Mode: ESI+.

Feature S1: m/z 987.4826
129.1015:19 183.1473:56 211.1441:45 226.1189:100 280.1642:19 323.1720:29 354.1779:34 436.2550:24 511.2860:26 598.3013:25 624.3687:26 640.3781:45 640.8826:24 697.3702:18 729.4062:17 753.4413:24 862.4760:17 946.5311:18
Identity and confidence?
No annotation. RT = 5.0 min

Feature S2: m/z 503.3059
87.0475:8 88.0459:7 89.0614:65 90.0631:19 117.0919:10[C6H13O2+] 119.0026:6 131.0808:5 133.0862:100[C6H13O3+] 134.0896:8 177.1116:56[C8H17O4+] 221.1344:5 275.1126:6[C12H19O7+] 324.9319:7 347.0039:5 349.3460:5 371.2301:9 422.1234:6 503.2988:6
What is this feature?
[M+H]+ of C22H46O12; best candidate, uncertain: undecaethylene glycol, OCCOCCOCCOCCOCCOCCOCCOCCOCCOCCOCCO. Another ion of the same compound would help confirm this. RT = 3.2 min

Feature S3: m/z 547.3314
89.0606:54[C4H9O2+] 89.0883:6 110.0700:5 117.0919:6[C6H13O2+] 131.0706:8[C6H11O3+] 133.0860:100[C6H13O3+] 134.0887:5 168.0064:5 175.0955:10[C8H15O4+] 177.1136:33 232.9883:5 253.1681:6 298.0701:5 310.6920:5 330.2107:5 337.1016:5 486.3825:7 497.9014:5
Best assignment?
Likely dodecaethylene glycol, OCCOCCOCCOCCOCCOCCOCCOCCOCCOCCOCCOCCO (C24H50O13, [M+H]+). Likely class: Organooxygen compounds. RT = 3.3 min.
Candidates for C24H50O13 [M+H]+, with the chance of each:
dodecaethylene glycol, OCCOCCOCCOCCOCCOCCOCCOCCOCCOCCOCCOCCO: 82%
OCCOCCOCCOCCOCCOCCCCOCCOCCOCCOCCOCCOO: 3%
other: 15%

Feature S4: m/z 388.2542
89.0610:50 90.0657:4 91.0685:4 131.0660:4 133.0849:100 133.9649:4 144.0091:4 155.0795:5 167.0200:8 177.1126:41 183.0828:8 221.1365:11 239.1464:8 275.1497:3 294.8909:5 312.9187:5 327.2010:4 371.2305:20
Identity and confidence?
Composition C16H38NO9+; not identified further. RT = 2.8 min

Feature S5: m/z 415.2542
87.0440:17[C4H7O2+] 89.0439:7 89.0616:30 95.0893:9 102.0883:8 133.0856:100[C6H13O3+] 140.0678:7 140.1003:8 145.0569:10 177.1112:18[C8H17O4+] 202.1092:7 202.2459:11 214.2039:8 226.0177:7 252.0176:8 283.1744:9[C12H27O7+] 296.0281:9 391.9663:8
Identity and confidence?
Likely Nonaethylene glycol, OCCOCCOCCOCCOCCOCCOCCOCCOCCO (C18H38O10, [M+H]+). RT = 3.0 min.
Candidates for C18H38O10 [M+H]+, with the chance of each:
Nonaethylene glycol, OCCOCCOCCOCCOCCOCCOCCOCCOCCO: 81%
COCOCOCCCOCOCCCOCOCCCOCCOCCO: 4%
other: 15%

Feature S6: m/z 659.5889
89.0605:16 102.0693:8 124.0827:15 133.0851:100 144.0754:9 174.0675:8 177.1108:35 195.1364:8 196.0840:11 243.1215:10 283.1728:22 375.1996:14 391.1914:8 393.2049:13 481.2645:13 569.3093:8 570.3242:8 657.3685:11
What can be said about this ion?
By mass alone: 89.0605 C4H9O2+. Often a marker: 89.0605 (polyethylene glycol unit); isomers are possible. RT = 4.9 min

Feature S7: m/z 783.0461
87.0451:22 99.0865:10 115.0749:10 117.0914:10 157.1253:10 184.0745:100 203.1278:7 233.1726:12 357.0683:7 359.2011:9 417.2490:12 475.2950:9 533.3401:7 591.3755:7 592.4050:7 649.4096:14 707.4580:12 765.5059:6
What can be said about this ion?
By mass alone: 117.0914 C6H13O2+. RT = 9.9 min

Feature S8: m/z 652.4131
89.0604:20[C4H9O2+] 131.0798:12 133.0849:100 161.1149:8 177.1129:43[C8H17O4+] 178.1204:15 221.1378:19[C10H21O5+] 265.1633:10[C12H25O6+] 283.1812:8 353.2039:8 371.2398:9 378.8231:9 460.2887:10 504.4975:8 562.2363:8 635.3853:48[C28H59O15+ (NH3 lost)] 636.3781:12[C27H58NO15+ (CH4 lost)] 652.4122:26[C28H62NO15+ (precursor)]
Identity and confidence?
Composition C28H62NO15+; not identified further. Likely class: Organooxygen compounds. RT = 3.5 min

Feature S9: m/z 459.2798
87.0454:8 89.0604:26[C4H9O2+] 133.0851:100[C6H13O3+] 133.1241:5 171.1124:5 177.1118:35[C8H17O4+] 178.1222:5 195.0961:5 221.1348:8 222.1431:8 223.1589:5 227.9254:5 233.0697:5 246.1296:8 246.1526:6 325.9916:5 346.0418:5 392.4502:6
What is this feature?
Likely decaethylene glycol, OCCOCCOCCOCCOCCOCCOCCOCCOCCOCCO (C20H42O11, [M+H]+). Likely class: Organooxygen compounds. RT = 3.1 min.
Candidates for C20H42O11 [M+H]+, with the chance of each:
decaethylene glycol, OCCOCCOCCOCCOCCOCCOCCOCCOCCOCCO: 81%
other: 19%

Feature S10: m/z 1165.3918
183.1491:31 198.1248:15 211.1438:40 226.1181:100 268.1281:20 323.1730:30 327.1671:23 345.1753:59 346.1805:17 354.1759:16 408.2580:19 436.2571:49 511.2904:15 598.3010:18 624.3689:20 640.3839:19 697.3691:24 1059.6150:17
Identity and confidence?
No annotation. RT = 5.1 min

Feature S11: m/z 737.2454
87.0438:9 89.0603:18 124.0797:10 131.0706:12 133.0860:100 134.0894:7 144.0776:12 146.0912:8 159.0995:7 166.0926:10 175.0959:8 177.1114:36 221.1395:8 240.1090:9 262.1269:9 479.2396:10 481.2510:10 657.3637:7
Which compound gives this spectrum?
By mass alone: 131.0706 C6H11O3+, 89.0603 C4H9O2+, 87.0438 C4H7O2+. Often a marker: 89.0603 (polyethylene glycol unit); isomers are possible. RT = 5.0 min

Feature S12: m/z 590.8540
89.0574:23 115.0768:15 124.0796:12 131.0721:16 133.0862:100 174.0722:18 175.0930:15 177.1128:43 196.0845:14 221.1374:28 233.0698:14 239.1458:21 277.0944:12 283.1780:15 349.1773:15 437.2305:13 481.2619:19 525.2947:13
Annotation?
By mass alone: 133.0862 C6H13O3+. Often a marker: 133.0862 (polyethylene glycol unit); isomers are possible. RT = 5.0 min

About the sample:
Sample origin: Homo sapiens
Mass spectrometer: maXis
Study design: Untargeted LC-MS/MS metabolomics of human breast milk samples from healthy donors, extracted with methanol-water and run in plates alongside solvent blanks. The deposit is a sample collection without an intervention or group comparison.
Material: breast milk
Method: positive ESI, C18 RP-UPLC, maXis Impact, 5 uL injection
Extract: methanol-water (4:1)
Clinical group: healthy
Repository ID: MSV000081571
